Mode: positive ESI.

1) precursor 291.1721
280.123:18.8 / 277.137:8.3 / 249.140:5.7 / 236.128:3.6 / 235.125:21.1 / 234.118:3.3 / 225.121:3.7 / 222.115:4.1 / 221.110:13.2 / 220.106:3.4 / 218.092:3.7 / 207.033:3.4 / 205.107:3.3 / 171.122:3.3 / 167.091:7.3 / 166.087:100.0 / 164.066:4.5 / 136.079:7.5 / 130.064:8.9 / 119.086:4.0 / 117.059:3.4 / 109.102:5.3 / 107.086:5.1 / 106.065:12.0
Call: By mass alone: 109.102 C8H13+, 107.086 C8H11+, 106.065 C7H8N+. Tentative formulas, best first: C16H23N2O3+ (score 0.10, explains 45%). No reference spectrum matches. It comes off at 5.1 min.

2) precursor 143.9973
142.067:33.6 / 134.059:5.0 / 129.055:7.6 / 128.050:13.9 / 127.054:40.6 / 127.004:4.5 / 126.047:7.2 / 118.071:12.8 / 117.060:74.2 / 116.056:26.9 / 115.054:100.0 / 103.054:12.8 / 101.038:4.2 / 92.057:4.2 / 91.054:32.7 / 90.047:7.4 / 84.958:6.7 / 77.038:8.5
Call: No confident formula. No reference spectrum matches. It comes off at 1.1 min.

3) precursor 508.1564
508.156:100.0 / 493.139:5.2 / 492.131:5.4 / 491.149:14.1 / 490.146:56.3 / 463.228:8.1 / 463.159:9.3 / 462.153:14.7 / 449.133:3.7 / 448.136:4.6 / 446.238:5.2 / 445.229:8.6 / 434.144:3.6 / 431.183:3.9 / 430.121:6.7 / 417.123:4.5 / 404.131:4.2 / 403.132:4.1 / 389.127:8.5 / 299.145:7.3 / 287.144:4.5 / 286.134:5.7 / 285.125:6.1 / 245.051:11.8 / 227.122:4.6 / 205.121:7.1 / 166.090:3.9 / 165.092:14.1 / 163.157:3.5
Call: Neutral losses: H2O to 490.146, CH2O2 to 462.153. No confident formula. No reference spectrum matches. It comes off at 5.1 min.

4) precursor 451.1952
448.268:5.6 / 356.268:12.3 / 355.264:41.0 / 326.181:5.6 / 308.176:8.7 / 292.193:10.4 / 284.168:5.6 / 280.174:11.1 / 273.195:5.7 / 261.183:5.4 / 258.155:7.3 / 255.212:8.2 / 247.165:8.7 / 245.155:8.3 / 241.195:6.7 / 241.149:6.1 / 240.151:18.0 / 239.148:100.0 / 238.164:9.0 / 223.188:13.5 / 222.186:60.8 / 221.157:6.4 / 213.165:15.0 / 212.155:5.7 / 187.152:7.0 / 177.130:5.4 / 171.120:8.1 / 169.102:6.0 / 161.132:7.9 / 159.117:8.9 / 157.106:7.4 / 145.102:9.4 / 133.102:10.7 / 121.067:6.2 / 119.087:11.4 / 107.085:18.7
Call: Best ion formula, uncertain: C21H32NaO9+. The call may need more than this one scan. It comes off at 4.7 min.

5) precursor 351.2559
315.233:21.4 <C21H31O2+ (2 H2O lost)> / 298.229:17.4 / 297.225:100.0 / 279.213:17.5 <C21H27+ (H8O4 lost)> / 272.212:16.1 / 271.207:56.0 <C19H27O+ (C2H8O3 lost)> / 271.151:11.8 / 253.197:76.4 <C19H25+ (C2H10O4 lost)> / 241.160:21.9 / 229.164:11.5 / 227.144:16.8 / 215.145:33.5 / 189.129:69.9 <C13H17O+> / 187.151:12.5 / 185.135:25.1 / 177.127:17.5 <C12H17O+> / 176.119:11.8 / 175.112:48.3 <C12H15O+> / 173.136:14.4 / 171.119:21.8 / 171.081:12.7 <C12H11O+> / 163.114:14.3 / 161.134:16.4 / 161.098:37.4 / 159.117:12.5 <C12H15+> / 159.083:11.3 / 157.103:26.0 / 149.133:21.6 <C11H17+> / 147.117:45.0 <C11H15+> / 145.102:27.7 <C11H13+> / 143.087:13.8 <C11H11+> / 133.102:16.0 <C10H13+> / 121.100:14.4 <C9H13+> / 119.087:14.6 <C9H11+> / 107.086:36.1 <C8H11+> / 105.071:20.4 <C8H9+>
Call: Ion formula C21H35O4+; adduct and structure open. It comes off at 4.8 min.

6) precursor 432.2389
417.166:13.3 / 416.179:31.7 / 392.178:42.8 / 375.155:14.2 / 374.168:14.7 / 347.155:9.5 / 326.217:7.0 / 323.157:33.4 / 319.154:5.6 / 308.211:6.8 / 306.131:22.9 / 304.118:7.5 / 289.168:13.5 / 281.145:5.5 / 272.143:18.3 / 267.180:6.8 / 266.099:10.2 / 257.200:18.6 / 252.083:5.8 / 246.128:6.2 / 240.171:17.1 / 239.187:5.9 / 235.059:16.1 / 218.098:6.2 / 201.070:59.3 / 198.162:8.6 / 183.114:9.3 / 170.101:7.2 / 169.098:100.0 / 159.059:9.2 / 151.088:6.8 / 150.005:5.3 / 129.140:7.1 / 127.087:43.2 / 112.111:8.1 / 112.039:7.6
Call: By mass alone: 129.140 C7H17N2+, 112.111 C7H14N+. No confident formula. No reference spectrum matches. It comes off at 0.4 min.

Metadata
Sample origin: Acinonyx jubatus
Mass spectrometer: maXis
Preparation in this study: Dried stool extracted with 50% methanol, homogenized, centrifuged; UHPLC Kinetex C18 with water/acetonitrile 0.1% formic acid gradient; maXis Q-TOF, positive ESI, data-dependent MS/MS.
Sample: health: healthy; material: feces
Title: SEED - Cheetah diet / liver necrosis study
